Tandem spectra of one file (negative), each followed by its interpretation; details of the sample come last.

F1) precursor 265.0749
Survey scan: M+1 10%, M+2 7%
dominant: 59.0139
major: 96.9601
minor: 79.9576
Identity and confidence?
Tentative composition C10H17O6S-. This scan alone may not settle the call. tR 0.7 min. CE 77.

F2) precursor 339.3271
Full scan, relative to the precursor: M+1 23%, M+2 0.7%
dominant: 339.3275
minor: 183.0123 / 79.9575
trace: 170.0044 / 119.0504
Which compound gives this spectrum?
Tentative composition C22H43O2-. Possibly formed in the source. tR 0.7 min. CE 77.

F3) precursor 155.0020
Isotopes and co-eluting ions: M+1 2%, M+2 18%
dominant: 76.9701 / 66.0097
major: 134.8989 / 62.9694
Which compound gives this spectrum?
Tentative composition C3H7O5S-. tR 0.7 min. CE 77.

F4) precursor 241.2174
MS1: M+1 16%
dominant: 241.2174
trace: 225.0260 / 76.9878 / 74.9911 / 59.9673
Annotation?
Tentative composition C15H29O2-. tR 0.7 min. CE 77.

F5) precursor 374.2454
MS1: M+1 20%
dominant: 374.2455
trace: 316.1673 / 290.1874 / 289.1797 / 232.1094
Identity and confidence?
Assigned ions: 290.1874 C16H24N3O2-, 232.1094 C12H14N3O2-. Tentatively CC(C)(C)C(=O)Nc1cc(NC(=O)C(C)(C)C)cc(NC(=O)C(C)(C)C)c1 (C21H33N3O3, [M-H]-). Likely class: Benzene and substituted derivatives. tR 0.7 min. CE 77.
Candidates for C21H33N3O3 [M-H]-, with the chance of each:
- 0.55 CC(C)(C)C(=O)Nc1cc(NC(=O)C(C)(C)C)cc(NC(=O)C(C)(C)C)c1
- 0.45 none of these

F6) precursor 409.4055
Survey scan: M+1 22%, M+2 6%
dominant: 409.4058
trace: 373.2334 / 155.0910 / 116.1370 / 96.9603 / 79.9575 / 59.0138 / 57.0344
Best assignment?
Formula: undetermined. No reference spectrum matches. tR 0.7 min. CE 77.

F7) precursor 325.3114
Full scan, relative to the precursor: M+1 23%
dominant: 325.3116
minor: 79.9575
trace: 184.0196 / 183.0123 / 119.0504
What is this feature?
Tentative composition C21H41O2-. tR 0.7 min. CE 77.

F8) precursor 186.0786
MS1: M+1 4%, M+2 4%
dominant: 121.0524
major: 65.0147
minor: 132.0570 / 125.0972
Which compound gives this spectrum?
C9H8N5-; most likely C9H9N5 as [M-H]-. No structure assigned. This scan alone may not settle the call. tR 0.7 min. CE 77.

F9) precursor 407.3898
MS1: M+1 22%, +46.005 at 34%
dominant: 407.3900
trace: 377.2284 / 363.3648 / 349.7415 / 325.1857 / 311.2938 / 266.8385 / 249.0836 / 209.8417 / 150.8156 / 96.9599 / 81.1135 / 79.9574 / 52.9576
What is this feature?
Tentative composition C27H51O2-. tR 0.8 min. CE 77.

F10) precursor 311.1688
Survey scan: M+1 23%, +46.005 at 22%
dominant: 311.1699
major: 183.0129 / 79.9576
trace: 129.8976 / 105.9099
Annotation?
Likely C11-LAS, CCCCCCC(CCCC)c1ccc(S(=O)(=O)O)cc1 or a close isomer (C17H28O3S, [M-H]-). tR 0.7 min. CE 77.
Candidates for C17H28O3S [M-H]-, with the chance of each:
- 0.14 C11-LAS, CCCCCCC(CCCC)c1ccc(S(=O)(=O)O)cc1
- 0.04 4-undecan-3-ylbenzenesulfonic acid, CCCCCCCCC(CC)c1ccc(S(=O)(=O)O)cc1
- 0.04 4-undecylbenzenesulfonic acid, CCCCCCCCCCCc1ccc(S(=O)(=O)O)cc1
- 0.78 none of these

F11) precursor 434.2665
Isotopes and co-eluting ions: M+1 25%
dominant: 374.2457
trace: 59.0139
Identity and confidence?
Mass differences fit C2H4O2 to 374.2457. Fragments: 374.2457 C21H32N3O3-, 59.0139 C2H3O2-. C23H36N3O5-; most likely C21H33N3O3 as [M+CH3COO]-. No structure assigned. tR 0.7 min. CE 77.
Candidates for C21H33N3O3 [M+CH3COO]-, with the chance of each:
- 0.49 CC(C)(C)C(=O)Nc1cc(NC(=O)C(C)(C)C)cc(NC(=O)C(C)(C)C)c1
- 0.04 N-[3,5-bis(3-methylbutanoylamino)phenyl]-3-methylbutanamide, CC(C)CC(=O)Nc1cc(NC(=O)CC(C)C)cc(NC(=O)CC(C)C)c1
- 0.47 none of these

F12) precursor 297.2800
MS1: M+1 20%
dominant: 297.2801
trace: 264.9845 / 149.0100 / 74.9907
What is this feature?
The ion is C19H37O2-. tR 0.7 min. CE 77.

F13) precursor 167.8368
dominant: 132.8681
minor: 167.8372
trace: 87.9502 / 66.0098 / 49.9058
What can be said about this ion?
Likely inorganic or metal-containing ion. tR 0.7 min. CE 77.

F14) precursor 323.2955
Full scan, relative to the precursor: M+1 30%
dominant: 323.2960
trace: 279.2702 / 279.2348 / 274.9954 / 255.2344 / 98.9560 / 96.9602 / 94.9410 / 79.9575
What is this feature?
C21H39O2-; most likely C21H40O2 as [M-H]-. No structure assigned. tR 0.8 min. CE 77.

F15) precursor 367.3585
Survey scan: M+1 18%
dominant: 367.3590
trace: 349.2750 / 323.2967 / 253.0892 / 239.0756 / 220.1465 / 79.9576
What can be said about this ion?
Tentative composition C24H47O2-. tR 0.8 min. CE 77.

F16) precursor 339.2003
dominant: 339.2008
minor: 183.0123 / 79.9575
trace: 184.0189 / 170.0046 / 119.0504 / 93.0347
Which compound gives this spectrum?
Reads as calcium adduct ion (CaC13H35N2O3S-). The spectrum may be mixed. tR 0.7 min. CE 77.

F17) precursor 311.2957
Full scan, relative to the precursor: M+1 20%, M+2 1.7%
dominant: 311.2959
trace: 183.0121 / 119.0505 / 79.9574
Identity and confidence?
C20H39O2-; most likely C20H40O2 as [M-H]-. No structure assigned. tR 0.7 min. CE 77.

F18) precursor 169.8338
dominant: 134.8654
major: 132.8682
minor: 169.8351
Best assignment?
Likely inorganic or metal-containing ion. tR 0.7 min. CE 77.

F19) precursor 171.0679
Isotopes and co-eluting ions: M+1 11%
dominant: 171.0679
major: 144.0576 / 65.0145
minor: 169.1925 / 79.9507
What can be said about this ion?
Mass differences fit HCN to 144.0576. C9H7N4-; most likely C9H8N4 as [M-H]-. No structure assigned. This scan alone may not settle the call. tR 0.7 min. CE 77.

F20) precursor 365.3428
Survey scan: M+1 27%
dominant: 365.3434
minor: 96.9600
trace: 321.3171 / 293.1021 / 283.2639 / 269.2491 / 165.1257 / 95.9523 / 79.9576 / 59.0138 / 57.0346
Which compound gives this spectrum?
Main product ions: 321.3171 C22H41O-, 283.2639 C18H35O2-. C24H45O2-; most likely C24H46O2 as [M-H]-. No structure assigned. tR 0.8 min. CE 77.

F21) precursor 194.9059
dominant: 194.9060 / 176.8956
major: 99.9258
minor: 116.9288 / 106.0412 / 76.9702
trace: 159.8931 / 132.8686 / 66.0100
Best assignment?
Likely inorganic or metal-containing ion. tR 0.7 min. CE 77.

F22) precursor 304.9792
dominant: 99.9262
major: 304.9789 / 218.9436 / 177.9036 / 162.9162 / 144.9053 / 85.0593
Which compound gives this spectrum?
Likely inorganic or metal-containing ion. tR 0.6 min. CE 77.

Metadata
Species: Escherichia coli
MS platform: Thermo Orbitrap Exploris 240
Material: bacterial cell pellet
Time: 2 h
Dose: 4x MIC
Strain: clinical isolate
Dataset: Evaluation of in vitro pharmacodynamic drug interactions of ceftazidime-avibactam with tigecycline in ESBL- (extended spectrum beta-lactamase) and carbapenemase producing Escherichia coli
